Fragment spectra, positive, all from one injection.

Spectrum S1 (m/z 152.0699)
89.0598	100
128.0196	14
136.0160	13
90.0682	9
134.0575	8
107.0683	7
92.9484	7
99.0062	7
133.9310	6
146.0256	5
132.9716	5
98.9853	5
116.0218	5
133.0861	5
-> Tentative composition C8H10NO2+. tR 0.5 min.

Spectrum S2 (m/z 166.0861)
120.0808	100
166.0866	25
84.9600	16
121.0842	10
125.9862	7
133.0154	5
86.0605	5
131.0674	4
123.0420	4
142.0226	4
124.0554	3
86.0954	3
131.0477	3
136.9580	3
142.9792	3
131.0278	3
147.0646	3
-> [M+H]+ of C9H11NO2, probably Phenylalanine, NC(Cc1ccccc1)C(=O)O. Class: Carboxylic acids and derivatives. A better scan would help confirm this. tR 0.6 min.
Peak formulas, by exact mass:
- 86.0605 = C4H8NO+
- 120.0808 = C8H10N+ phenylalanine immonium
- 166.0866 = C9H12NO2+ precursor
Possible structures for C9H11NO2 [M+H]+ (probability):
- 0.81 Phenylalanine, NC(Cc1ccccc1)C(=O)O
- 0.19 not listed

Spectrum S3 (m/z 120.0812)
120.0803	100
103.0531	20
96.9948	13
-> Tentative composition C8H10N+. tR 0.6 min.
Peak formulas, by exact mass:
- 103.0531 = C8H7+
- 120.0803 = C8H10N+ precursor

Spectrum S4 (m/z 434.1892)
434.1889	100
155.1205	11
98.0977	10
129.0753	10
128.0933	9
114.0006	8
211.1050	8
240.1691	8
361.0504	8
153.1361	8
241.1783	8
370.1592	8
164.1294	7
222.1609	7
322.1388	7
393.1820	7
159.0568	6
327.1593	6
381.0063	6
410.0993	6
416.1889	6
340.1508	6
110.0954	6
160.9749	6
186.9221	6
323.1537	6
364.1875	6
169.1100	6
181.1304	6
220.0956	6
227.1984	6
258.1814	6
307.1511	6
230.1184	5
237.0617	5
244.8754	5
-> Tentative composition C25H28N3O2S+. tR 0.7 min.

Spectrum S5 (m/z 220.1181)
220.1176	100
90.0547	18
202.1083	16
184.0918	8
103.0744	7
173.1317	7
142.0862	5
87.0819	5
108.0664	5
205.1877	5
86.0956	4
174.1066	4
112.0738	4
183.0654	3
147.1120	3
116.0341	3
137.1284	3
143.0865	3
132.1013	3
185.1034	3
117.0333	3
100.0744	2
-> Ion C9H18NO5+, likely [M+H]+ of C9H17NO5; structure open. tR 0.9 min.

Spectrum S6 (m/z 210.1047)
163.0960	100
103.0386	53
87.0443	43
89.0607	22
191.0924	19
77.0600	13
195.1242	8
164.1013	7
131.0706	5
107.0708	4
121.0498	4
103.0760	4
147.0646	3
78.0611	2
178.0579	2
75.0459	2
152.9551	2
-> No confident match or formula. tR 0.9 min.

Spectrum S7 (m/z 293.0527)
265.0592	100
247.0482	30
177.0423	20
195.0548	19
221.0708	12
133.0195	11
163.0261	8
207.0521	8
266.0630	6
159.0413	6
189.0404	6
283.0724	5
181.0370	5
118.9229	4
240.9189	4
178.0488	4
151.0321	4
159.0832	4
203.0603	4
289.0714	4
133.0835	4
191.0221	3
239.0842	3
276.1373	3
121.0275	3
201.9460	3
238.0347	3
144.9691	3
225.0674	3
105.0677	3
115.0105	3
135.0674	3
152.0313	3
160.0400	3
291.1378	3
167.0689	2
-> Likely metal adduct ion. tR 1.0 min.

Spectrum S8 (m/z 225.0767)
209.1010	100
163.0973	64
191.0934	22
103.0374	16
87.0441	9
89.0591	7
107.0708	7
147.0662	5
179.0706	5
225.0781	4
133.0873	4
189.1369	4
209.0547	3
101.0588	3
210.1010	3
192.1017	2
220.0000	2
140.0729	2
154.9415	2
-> Low-mass fragments fit 89.0591 C4H9O2+, 87.0441 C4H7O2+. tR 1.0 min.

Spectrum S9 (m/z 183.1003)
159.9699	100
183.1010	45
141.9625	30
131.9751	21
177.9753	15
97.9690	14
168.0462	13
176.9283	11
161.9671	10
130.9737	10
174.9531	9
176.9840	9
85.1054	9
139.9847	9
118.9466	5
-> Likely inorganic or metal-containing ion. tR 1.5 min.

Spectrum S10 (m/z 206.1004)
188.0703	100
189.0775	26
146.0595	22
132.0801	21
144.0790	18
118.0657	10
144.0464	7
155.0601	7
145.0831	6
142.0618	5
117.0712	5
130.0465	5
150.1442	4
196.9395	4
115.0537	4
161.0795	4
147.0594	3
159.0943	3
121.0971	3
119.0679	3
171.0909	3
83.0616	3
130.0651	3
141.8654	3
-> Low-mass fragments fit 132.0801 C9H10N+, 118.0657 C8H8N+. tR 1.5 min.

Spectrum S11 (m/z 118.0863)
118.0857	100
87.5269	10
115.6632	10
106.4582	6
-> Tentative composition C5H12NO2+. A better scan would help confirm this. tR 1.8 min.

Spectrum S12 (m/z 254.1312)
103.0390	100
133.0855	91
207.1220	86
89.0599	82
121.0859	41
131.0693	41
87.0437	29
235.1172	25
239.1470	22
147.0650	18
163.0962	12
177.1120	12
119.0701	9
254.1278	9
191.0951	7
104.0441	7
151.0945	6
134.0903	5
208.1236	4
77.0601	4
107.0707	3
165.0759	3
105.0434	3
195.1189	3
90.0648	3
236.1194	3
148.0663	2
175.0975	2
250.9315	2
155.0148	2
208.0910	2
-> No annotation. tR 1.8 min.

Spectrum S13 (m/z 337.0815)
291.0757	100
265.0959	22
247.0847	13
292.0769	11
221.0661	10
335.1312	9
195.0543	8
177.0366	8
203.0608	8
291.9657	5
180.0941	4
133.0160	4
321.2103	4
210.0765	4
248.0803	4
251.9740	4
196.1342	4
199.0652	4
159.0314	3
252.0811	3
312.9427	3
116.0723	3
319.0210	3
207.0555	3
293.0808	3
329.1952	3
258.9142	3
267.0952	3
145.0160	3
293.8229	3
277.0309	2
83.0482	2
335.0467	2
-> Tentative composition C18H13N2O5+. tR 1.9 min.
Peak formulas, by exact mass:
- 195.0543 = C12H7N2O+
- 247.0847 = C16H11N2O+
- 265.0959 = C16H13N2O2+
- 291.0757 = C17H11N2O3+

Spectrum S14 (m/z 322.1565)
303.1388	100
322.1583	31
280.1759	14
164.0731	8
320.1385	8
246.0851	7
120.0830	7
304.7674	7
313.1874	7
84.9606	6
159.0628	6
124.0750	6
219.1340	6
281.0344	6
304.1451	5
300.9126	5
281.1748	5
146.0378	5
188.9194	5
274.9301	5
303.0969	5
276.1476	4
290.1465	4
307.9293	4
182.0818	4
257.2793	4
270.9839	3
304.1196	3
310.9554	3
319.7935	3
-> Tentative composition C19H20N3O2+. A better scan would help confirm this. tR 2.0 min.

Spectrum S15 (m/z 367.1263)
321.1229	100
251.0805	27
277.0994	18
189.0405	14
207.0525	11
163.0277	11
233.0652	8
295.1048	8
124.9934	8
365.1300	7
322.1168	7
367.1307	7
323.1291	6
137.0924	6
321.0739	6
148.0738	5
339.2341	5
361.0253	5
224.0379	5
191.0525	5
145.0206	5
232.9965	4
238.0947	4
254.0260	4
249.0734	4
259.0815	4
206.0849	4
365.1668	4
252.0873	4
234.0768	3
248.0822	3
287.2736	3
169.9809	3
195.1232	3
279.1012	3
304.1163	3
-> Ion C20H19N2O5+, likely [M+H]+ of C20H18N2O5; structure open. A better scan would help confirm this. tR 2.2 min.
Peak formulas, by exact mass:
- 189.0405 = C10H7NO3+•
- 207.0525 = C10H9NO4+•
- 251.0805 = C15H11N2O2+
- 321.0739 = C19H13O5+
- 321.1229 = C19H17N2O3+
- 367.1307 = C20H19N2O5+ precursor

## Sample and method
Species: Homo sapiens
Acquired on: maXis
Study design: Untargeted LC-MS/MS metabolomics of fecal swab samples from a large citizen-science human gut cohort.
Material: feces
Extract: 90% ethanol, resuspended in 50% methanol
Dataset: AmericanGut3K dataset
